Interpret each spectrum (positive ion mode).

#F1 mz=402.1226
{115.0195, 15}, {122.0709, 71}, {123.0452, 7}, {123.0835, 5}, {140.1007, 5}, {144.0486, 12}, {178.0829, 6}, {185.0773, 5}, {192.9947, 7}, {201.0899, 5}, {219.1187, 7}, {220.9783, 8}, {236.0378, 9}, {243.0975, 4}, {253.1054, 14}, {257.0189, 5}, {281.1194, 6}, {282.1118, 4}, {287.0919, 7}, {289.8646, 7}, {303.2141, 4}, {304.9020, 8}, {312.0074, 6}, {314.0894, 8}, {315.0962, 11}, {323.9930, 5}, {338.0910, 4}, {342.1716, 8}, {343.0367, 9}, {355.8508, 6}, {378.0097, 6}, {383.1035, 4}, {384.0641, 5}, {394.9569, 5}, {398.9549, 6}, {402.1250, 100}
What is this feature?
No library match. No formula scored well. RT = 0.7 min

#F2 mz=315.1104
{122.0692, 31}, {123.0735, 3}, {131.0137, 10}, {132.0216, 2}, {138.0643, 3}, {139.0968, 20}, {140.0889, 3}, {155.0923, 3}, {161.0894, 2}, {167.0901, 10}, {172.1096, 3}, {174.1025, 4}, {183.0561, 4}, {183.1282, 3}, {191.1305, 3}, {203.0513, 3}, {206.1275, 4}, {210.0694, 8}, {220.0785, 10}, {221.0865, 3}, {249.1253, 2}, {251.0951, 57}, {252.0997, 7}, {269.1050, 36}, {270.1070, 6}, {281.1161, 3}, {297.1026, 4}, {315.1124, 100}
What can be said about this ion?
Fragment formulas: 269.1050 C11H17N4O2S+, 251.0951 C11H15N4OS+, 210.0694 C9H12N3OS+, 139.0968 C6H11N4+. Tentative composition C12H19N4O4S+. Estimated probability 0.64. RT = 0.8 min.
Ranked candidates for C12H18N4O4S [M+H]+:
  CC(=C(CCO)S(=O)O)N(C=O)Cc1cnc(C)nc1N 0.12
  other 0.88

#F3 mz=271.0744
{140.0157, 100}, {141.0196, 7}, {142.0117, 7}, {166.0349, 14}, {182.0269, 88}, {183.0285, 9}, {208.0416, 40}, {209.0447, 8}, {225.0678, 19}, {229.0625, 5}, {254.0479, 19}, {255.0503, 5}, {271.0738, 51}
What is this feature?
Main product ions: 182.0269 C8H8NO2S+, 140.0157 C6H6NOS+. [M+H]+ of C11H14N2O4S, probably 3-(Cystein-S-yl)paracetamol, CC(=O)Nc1ccc(O)c(SCC(N)C(=O)O)c1. Estimated probability 0.76. RT = 1.7 min.
Ranked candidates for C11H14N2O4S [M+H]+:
  3-(Cystein-S-yl)paracetamol, CC(=O)Nc1ccc(O)c(SCC(N)C(=O)O)c1 0.76
  other 0.24

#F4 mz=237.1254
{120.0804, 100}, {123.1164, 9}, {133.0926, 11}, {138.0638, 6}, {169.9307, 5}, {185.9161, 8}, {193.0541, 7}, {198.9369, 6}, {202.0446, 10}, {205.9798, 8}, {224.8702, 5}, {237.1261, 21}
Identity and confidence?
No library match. No formula scored well. By mass alone: 123.1164 C9H15+. RT = 2.0 min

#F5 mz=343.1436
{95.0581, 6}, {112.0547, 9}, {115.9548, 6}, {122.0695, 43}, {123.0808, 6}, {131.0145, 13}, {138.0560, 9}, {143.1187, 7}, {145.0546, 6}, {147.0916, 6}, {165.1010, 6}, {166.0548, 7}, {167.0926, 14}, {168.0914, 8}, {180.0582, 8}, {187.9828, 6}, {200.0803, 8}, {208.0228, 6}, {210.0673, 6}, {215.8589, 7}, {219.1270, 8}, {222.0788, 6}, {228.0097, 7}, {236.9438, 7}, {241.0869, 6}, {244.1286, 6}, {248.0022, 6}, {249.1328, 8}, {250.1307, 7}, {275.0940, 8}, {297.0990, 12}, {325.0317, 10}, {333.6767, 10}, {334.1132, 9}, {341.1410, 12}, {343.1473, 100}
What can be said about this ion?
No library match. No formula scored well. By mass alone: 147.0916 C9H11N2+, 123.0808 C8H11O+. RT = 2.1 min

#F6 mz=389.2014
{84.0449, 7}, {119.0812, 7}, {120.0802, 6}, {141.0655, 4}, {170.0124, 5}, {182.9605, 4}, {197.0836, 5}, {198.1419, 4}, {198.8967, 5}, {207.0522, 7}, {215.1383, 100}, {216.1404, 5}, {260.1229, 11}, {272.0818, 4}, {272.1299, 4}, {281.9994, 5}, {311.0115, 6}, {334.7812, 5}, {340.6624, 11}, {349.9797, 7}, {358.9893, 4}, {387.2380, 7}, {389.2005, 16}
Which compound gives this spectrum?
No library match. No formula scored well. By mass alone: 120.0802 C8H10N+, 119.0812 C4H11N2O2+, 84.0449 C4H6NO+. RT = 2.1 min

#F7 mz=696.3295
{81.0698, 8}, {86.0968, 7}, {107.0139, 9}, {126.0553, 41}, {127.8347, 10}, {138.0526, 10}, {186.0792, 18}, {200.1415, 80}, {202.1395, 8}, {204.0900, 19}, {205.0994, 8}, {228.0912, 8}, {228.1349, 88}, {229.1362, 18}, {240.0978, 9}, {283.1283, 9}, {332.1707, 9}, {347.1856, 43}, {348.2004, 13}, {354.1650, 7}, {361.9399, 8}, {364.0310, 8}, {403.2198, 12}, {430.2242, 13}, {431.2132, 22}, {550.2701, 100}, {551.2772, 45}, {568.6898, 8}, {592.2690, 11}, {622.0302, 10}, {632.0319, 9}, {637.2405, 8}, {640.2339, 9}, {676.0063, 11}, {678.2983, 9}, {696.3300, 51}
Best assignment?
Fragments: 354.1650 C16H24N3O6+, 283.1283 C13H19N2O5+, 240.0978 C10H14N3O4+, 126.0553 C6H8NO2+, 86.0968 C5H12N+, 81.0698 C6H9+. Ion C28H50N5O15+, likely [M+H]+ of C28H49N5O15; structure open. Estimated probability 0.73. RT = 2.1 min.
Ranked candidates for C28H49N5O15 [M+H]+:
  CC(=O)NC1C(NC(=O)CC(N)C(=O)NC(CC(C)C)C(=O)NC(C(=O)O)C(C)OC2OC(C)C(O)C(O)C2O)OC(CO)C(O)C1O (in silico) 0.12
  other 0.88

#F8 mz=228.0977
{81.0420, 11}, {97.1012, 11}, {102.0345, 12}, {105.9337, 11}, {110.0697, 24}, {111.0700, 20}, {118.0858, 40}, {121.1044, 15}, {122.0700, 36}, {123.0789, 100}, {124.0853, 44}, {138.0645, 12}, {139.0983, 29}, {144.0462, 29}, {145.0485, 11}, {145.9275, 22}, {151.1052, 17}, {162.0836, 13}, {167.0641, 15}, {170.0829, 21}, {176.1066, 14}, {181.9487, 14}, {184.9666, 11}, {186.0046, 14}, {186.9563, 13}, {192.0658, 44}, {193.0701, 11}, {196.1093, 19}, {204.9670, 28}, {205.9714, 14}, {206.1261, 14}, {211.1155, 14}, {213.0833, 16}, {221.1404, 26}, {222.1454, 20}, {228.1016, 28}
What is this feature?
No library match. No formula scored well. By mass alone: 118.0858 C5H12NO2+, 97.1012 C7H13+. RT = 2.1 min

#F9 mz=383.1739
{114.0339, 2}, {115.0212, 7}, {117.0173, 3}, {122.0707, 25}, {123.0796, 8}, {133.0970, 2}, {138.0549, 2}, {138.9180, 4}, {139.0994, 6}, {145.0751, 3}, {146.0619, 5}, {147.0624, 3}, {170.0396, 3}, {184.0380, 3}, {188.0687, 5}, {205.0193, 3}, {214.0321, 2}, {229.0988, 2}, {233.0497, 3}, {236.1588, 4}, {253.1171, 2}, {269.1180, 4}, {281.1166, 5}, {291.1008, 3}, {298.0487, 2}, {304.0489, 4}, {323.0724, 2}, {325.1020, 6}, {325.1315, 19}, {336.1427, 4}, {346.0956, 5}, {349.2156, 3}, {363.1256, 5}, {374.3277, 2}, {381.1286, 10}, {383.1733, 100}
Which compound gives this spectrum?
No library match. No formula scored well. By mass alone: 145.0751 C9H9N2+, 122.0707 C6H8N3+. RT = 2.1 min

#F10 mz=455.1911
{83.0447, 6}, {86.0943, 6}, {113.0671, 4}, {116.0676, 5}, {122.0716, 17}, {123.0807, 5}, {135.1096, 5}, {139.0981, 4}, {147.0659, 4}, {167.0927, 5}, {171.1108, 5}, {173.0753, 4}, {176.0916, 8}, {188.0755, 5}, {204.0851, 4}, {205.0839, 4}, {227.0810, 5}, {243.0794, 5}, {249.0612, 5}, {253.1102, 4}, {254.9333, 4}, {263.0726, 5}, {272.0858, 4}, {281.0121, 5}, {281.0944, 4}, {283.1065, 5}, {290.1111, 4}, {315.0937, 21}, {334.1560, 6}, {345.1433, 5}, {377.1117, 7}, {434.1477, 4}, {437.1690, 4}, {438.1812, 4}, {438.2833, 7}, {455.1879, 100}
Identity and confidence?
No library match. No formula scored well. By mass alone: 123.0807 C8H11O+. RT = 2.2 min

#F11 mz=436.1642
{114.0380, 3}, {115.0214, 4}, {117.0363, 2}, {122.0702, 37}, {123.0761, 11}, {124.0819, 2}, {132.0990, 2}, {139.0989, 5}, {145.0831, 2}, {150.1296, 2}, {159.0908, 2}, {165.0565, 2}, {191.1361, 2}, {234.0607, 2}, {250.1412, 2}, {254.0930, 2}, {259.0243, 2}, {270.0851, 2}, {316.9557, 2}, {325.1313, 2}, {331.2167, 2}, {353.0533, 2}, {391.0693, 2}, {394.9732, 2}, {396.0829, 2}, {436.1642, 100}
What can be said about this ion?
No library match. No formula scored well. By mass alone: 159.0908 C10H11N2+, 122.0702 C6H8N3+. RT = 2.2 min

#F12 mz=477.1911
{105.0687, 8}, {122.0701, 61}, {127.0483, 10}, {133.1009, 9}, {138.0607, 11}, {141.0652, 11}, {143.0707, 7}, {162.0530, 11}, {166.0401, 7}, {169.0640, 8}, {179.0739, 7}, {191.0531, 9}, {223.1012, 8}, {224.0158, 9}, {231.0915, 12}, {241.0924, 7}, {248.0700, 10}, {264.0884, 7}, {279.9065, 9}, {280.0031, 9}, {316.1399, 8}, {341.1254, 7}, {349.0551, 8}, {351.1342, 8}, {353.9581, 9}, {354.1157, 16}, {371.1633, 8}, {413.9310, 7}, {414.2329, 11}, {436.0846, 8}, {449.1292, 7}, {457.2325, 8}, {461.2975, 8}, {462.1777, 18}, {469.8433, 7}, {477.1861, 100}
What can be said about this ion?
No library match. Ranked ion formulas (unconfirmed): C19H30N6NaO5S+ 0.25. By mass alone: 143.0707 C7H11O3+, 141.0652 C6H9N2O2+, 133.1009 C10H13+. RT = 2.2 min

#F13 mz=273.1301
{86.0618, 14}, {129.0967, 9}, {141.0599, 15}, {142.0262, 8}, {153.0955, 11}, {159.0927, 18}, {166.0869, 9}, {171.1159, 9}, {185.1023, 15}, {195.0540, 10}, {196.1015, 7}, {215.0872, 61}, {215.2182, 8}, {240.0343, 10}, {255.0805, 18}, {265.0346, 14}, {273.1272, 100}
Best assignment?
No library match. No formula scored well. By mass alone: 171.1159 C13H15+. RT = 2.3 min

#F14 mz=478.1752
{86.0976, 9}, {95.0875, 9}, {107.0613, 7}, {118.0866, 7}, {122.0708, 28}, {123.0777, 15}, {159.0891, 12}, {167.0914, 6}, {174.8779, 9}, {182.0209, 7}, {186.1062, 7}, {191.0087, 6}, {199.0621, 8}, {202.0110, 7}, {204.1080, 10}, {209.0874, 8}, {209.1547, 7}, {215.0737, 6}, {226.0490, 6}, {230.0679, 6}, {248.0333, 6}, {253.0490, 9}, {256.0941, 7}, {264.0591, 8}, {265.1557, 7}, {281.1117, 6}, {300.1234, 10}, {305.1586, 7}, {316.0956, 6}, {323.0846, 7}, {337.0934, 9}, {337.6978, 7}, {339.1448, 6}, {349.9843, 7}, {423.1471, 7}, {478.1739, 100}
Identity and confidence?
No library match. No formula scored well. By mass alone: 122.0708 C6H8N3+, 118.0866 C5H12NO2+. RT = 2.4 min

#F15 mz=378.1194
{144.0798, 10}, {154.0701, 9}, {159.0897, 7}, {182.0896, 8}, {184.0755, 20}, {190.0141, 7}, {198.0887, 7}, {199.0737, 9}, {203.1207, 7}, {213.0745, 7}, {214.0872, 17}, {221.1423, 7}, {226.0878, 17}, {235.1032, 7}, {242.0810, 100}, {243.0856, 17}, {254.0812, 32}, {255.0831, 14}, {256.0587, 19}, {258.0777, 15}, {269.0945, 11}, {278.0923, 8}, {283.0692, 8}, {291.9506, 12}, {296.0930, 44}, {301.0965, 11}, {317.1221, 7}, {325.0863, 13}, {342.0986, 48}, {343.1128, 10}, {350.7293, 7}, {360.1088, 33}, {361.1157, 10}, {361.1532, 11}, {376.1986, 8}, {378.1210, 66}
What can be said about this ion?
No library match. No formula scored well. Mass differences fit H2O to 360.1088, 2 H2O to 342.0986. By mass alone: 144.0798 C10H10N+. RT = 2.4 min

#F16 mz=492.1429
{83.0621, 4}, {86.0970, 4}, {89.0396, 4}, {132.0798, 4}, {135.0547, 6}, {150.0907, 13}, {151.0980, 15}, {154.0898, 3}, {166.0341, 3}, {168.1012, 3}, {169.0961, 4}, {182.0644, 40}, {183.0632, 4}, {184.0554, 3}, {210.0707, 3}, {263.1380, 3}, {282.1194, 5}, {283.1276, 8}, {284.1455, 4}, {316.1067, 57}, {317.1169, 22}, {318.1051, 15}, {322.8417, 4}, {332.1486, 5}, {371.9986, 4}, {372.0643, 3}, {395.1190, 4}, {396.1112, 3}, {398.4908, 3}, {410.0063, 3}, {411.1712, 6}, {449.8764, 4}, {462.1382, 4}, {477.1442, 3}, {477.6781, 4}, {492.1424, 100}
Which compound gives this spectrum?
Tentative composition C22H26N3O8S+. Estimated probability 0.70. RT = 2.6 min.
Ranked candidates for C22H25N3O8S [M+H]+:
  COc1c(C)cnc(CSc2nc3ccc(OC4OC(C(=O)O)C(O)C(O)C4O)cc3[nH]2)c1C (in silico) 0.17
  other 0.83

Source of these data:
Source: Homo sapiens
MS platform: maXis impact HD
Method: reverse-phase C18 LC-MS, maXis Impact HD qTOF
Material: stool (fecal swab)
Extract: 90% ethanol-water
Dataset: American Gut Phase 1 - Metabolomics
Keywords: human, stool, fecal, metabolome
Repository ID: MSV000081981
